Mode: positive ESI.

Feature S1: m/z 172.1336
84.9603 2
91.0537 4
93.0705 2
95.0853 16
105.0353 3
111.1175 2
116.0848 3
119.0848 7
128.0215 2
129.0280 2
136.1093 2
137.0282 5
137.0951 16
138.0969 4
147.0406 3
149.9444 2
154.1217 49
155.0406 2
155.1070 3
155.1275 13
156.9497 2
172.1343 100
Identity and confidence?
Tentatively gabapentin, NCC1(CC(=O)O)CCCCC1 (C9H17NO2, [M+H]+). A better scan would help confirm this. RT = 137 s.
Possible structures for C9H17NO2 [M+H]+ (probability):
- gabapentin, NCC1(CC(=O)O)CCCCC1 (52%)
- other (48%)

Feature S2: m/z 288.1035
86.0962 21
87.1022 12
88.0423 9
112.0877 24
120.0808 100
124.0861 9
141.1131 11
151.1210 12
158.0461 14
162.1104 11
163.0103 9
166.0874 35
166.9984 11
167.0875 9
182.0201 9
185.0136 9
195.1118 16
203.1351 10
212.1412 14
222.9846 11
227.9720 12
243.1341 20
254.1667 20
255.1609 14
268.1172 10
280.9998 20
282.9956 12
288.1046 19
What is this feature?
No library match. No confident formula. Fragments with one fitting formula: 158.0461 C7H4N5+, 120.0808 C8H10N+, 86.0962 C5H12N+. RT = 158 s

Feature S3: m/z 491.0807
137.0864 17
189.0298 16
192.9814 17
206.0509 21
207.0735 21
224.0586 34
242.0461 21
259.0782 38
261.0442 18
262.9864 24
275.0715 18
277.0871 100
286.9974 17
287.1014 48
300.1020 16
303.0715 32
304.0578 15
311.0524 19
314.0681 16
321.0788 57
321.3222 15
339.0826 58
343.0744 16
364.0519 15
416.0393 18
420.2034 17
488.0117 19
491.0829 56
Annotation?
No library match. No confident formula. RT = 156 s

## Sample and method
Species: Homo sapiens
Mass spectrometer: maXis 4G
Preparation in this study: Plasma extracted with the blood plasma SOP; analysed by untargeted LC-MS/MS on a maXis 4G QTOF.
Material: blood plasma
Clinical group: healthy
Dataset: Nobel twin study blood plasma
